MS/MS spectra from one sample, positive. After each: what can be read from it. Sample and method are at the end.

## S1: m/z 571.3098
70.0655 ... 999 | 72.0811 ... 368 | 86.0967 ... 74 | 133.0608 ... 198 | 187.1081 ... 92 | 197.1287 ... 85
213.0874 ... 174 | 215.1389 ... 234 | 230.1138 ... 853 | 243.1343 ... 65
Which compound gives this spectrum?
By mass alone: 86.0967 C5H12N+, 72.0811 C4H10N+, 70.0655 C4H8N+. It comes off at 3.5 min.

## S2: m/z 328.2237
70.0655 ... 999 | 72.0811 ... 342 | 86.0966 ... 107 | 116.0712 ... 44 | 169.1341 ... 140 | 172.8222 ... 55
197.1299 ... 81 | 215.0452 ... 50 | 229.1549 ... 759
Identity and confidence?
Tentatively Diprotin B, CC(C)CC(NC(=O)C1CCCN1C(=O)C(N)C(C)C)C(=O)O or a related isomer (C16H29N3O4, [M+H]+). Class: Carboxylic acids and derivatives. It comes off at 3.6 min.
Candidates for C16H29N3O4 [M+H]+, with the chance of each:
Diprotin B, CC(C)CC(NC(=O)C1CCCN1C(=O)C(N)C(C)C)C(=O)O 0.30
CCC(C)C(NC(=O)C1CCCN1C(=O)C(N)C(C)C)C(=O)O 0.11
none of these 0.59
Peak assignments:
229.1549 C11H21N2O3+
169.1341 C9H17N2O+
116.0712 C5H10NO2+
86.0966 C5H12N+
72.0811 C4H10N+
70.0655 C4H8N+

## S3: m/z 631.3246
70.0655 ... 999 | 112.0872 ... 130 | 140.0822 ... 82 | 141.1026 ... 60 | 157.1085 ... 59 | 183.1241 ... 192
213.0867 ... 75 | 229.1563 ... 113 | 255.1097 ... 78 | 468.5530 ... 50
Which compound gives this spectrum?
Ion C26H47N8O8S+, likely [M+H]+ of C26H46N8O8S; structure open. This scan alone may not settle the call. It comes off at 3.7 min.
Candidates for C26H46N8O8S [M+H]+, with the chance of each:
CSCCC(NC(=O)C(CC(=O)O)NC(=O)C(N)CCCNC(=N)N)C(=O)N1CCCC1C(=O)NC(CC(C)C)C(=O)O (in silico) 0.10
none of these 0.90
Peak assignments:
213.0867 C9H13N2O4+
183.1241 C8H15N4O+
157.1085 C6H13N4O+
141.1026 C7H13N2O+
140.0822 C6H10N3O+
112.0872 C5H10N3+
70.0655 C4H8N+

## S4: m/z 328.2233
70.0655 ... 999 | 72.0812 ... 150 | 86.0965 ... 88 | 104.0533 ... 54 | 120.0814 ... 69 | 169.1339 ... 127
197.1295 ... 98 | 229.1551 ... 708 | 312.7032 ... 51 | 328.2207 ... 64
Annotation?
Tentatively Diprotin B, CC(C)CC(NC(=O)C1CCCN1C(=O)C(N)C(C)C)C(=O)O or a related isomer (C16H29N3O4, [M+H]+). Class: Carboxylic acids and derivatives. It comes off at 3.7 min.
Candidates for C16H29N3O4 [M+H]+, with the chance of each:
Diprotin B, CC(C)CC(NC(=O)C1CCCN1C(=O)C(N)C(C)C)C(=O)O 0.30
CCC(C)C(NC(=O)C1CCCN1C(=O)C(N)C(C)C)C(=O)O 0.11
none of these 0.59
Peak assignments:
328.2207 C16H30N3O4+ precursor
229.1551 C11H21N2O3+
197.1295 C10H17N2O2+
169.1339 C9H17N2O+
120.0814 C8H10N+
86.0965 C5H12N+
72.0812 C4H10N+
70.0655 C4H8N+

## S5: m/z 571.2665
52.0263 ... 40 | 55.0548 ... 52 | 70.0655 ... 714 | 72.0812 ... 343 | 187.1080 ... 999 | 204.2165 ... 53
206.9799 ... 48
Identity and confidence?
By mass alone: 72.0812 C4H10N+, 70.0655 C4H8N+, 55.0548 C4H7+. Tentative formulas, best first: C30H39N2O9+ (score 0.13, explains 80%). It comes off at 3.7 min.

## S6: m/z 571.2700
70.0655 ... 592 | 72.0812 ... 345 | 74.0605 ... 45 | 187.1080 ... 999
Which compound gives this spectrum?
Best ion formula, uncertain: C24H39N6O10+. It comes off at 3.7 min.
Peak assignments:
187.1080 C8H15N2O3+
74.0605 C3H8NO+
72.0812 C4H10N+
70.0655 C4H8N+

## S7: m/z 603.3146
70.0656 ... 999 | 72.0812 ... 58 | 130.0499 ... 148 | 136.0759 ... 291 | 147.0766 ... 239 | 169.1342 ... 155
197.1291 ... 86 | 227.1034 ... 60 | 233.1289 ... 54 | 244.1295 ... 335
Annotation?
Likely CC(C)C(N)C(=O)N1CCCC1C(=O)NC(Cc1ccc(O)cc1)C(=O)N1CCCC1C(=O)NC(CCC(N)=O)C(=O)O or a close isomer (C29H42N6O8, [M+H]+). Class: Polypeptides. It comes off at 3.9 min.
Candidates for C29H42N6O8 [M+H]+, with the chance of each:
CC(C)C(N)C(=O)N1CCCC1C(=O)NC(Cc1ccc(O)cc1)C(=O)N1CCCC1C(=O)NC(CCC(N)=O)C(=O)O 0.76
none of these 0.24
Peak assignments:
244.1295 C10H18N3O4+
233.1289 C13H17N2O2+
197.1291 C10H17N2O2+
169.1342 C9H17N2O+
147.0766 C5H11N2O3+
136.0759 C8H10NO+
130.0499 C5H8NO3+
72.0812 C4H10N+
70.0656 C4H8N+

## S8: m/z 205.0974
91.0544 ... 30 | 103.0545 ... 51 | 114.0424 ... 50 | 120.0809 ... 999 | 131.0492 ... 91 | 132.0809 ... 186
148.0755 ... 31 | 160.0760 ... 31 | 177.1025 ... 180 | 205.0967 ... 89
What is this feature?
Tentatively O=C1CNC(=O)C(Cc2ccccc2)N1 or a related isomer (C11H12N2O2, [M+H]+). Class: Carboxylic acids and derivatives. It comes off at 4.0 min.
Candidates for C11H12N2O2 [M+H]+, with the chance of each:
O=C1CNC(=O)C(Cc2ccccc2)N1 0.58
none of these 0.42
Peak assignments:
205.0967 C11H13N2O2+ precursor
177.1025 C10H13N2O+
132.0809 C9H10N+
131.0492 C9H7O+
120.0809 C8H10N+
103.0545 C8H7+

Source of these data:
Instrument: Q Exactive
Study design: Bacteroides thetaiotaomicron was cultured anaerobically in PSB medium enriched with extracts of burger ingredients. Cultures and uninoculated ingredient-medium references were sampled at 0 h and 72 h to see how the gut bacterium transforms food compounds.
Medium: PSB
Run type: medium control
Time: 72 h
Extract: C18 SPE, methanol-water (1:1)
Treatment: no food extract (control)
Method: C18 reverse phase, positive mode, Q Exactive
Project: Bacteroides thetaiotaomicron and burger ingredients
